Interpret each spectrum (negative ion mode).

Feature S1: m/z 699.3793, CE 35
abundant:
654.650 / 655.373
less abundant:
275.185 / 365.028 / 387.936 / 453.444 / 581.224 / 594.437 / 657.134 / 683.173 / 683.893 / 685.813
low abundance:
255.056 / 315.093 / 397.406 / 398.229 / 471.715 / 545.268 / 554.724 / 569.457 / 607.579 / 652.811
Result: Ion formula probably C32H59O16-. Another ion of the same compound would help confirm this. Some main peaks are unassigned, so the spectrum may be mixed. Retention 79.4 min.

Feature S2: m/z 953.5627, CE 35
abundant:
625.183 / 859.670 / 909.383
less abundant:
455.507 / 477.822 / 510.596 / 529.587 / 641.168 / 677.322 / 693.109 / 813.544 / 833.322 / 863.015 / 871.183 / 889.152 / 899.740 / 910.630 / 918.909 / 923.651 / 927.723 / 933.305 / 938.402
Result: Ion formula probably C46H87N2O14P2-. Another ion of the same compound would help confirm this. Some main peaks are unassigned, so the spectrum may be mixed. Retention 78.6 min.

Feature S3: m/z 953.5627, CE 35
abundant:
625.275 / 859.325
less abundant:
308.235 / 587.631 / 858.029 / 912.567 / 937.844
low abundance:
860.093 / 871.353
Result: Ion formula probably C46H87N2O14P2-. Another ion of the same compound would help confirm this. Some main peaks are unassigned, so the spectrum may be mixed. Retention 78.5 min.

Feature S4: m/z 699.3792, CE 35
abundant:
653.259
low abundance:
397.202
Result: Ion formula probably C32H59O16-. Another ion of the same compound would help confirm this. Some main peaks are unassigned, so the spectrum may be mixed. Retention 79.3 min.

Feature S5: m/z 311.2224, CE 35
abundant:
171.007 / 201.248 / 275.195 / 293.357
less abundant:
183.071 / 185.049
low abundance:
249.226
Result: Ion formula probably C18H31O4-. Some main peaks are unassigned, so the spectrum may be mixed. Retention 78.7 min.

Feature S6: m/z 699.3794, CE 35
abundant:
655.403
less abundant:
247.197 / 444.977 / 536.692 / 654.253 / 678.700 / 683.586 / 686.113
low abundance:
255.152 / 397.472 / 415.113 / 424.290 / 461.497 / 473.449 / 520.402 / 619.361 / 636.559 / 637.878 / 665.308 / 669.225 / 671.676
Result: Ion formula probably C32H59O16-. Another ion of the same compound would help confirm this. Some main peaks are unassigned, so the spectrum may be mixed. Retention 79.4 min.

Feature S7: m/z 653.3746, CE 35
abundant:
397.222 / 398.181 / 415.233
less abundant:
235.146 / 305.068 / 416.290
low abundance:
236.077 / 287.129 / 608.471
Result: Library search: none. Tentative formulas, best first: C25H58N4O13P-, score 0.32. Retention 78.8 min.

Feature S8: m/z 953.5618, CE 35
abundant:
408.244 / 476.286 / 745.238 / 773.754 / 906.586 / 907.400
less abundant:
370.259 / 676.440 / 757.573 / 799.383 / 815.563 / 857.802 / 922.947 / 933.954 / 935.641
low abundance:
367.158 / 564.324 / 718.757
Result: Ion formula probably C46H87N2O14P2-. Another ion of the same compound would help confirm this. Some main peaks are unassigned, so the spectrum may be mixed. Retention 78.5 min.

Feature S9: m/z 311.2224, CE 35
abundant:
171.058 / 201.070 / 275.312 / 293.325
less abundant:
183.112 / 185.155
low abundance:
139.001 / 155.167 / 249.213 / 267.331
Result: Ion formula probably C18H31O4-. This scan alone may not settle the call. Some main peaks are unassigned, so the spectrum may be mixed. Retention 78.7 min.

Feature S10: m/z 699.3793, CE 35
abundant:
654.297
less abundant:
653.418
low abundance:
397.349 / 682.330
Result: Ion formula probably C32H59O16-. Another ion of the same compound would help confirm this. Some main peaks are unassigned, so the spectrum may be mixed. Retention 79.4 min.

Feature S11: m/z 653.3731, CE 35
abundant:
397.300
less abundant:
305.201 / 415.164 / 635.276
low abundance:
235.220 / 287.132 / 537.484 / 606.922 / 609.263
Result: Ion formula probably C31H57O14-. This scan alone may not settle the call. Retention 79.4 min.

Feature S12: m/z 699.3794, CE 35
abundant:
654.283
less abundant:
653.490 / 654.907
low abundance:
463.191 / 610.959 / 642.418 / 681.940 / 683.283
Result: Ion formula probably C32H59O16-. Another ion of the same compound would help confirm this. Some main peaks are unassigned, so the spectrum may be mixed. Retention 79.4 min.

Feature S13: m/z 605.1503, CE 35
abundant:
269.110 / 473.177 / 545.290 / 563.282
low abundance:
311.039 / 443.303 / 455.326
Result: Composition C28H29O15-; not identified further. This scan alone may not settle the call. Some main peaks are unassigned, so the spectrum may be mixed. Retention 79.3 min.

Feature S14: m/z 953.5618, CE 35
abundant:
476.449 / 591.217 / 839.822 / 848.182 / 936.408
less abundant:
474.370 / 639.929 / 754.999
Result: Ion formula probably C46H87N2O14P2-. Another ion of the same compound would help confirm this. Some main peaks are unassigned, so the spectrum may be mixed. Retention 78.5 min.

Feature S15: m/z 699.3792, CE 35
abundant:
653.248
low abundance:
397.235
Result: Ion formula probably C32H59O16-. Another ion of the same compound would help confirm this. Some main peaks are unassigned, so the spectrum may be mixed. Retention 79.3 min.

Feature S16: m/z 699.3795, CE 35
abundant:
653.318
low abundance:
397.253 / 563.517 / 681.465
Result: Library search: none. Formula: undetermined. Retention 78.7 min.

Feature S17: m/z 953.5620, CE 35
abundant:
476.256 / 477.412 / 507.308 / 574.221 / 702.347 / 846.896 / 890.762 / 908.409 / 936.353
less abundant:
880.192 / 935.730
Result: Ion formula probably C46H87N2O14P2-. Another ion of the same compound would help confirm this. Some main peaks are unassigned, so the spectrum may be mixed. Retention 78.5 min.

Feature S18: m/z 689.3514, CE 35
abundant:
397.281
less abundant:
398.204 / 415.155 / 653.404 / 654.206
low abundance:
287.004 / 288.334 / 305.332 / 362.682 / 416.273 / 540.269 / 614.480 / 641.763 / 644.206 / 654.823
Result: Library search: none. Tentative formulas, best first: C32H53N2O14-, score 0.13. Retention 79.0 min.

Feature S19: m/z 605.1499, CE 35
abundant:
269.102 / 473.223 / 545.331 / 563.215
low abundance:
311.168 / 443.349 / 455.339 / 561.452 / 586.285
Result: Composition C28H29O15-; not identified further. This scan alone may not settle the call. Some main peaks are unassigned, so the spectrum may be mixed. Retention 79.3 min.

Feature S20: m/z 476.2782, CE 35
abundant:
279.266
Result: Composition C23H43NO7P-; not identified further. This scan alone may not settle the call. Retention 79.5 min.

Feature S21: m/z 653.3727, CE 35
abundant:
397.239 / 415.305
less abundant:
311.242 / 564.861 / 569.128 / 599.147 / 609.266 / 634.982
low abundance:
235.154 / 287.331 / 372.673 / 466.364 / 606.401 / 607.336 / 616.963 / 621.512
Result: Ion formula probably C31H57O14-. This scan alone may not settle the call. Some main peaks are unassigned, so the spectrum may be mixed. Retention 79.4 min.

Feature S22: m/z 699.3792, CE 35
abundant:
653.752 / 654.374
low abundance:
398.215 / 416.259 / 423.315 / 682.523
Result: Ion formula probably C32H59O16-. Another ion of the same compound would help confirm this. Some main peaks are unassigned, so the spectrum may be mixed. Retention 79.3 min.

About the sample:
Listed for the study as a whole: Petroselinum crispum, blank sample
MS platform: LTQ-FT (Thermo Fisher Scientific)
This injection: cultivar: Paramount; treatment: cultivation shelf grown, 34S labeled; tissue: shoot
Data set: LC-MS analysis of parsley
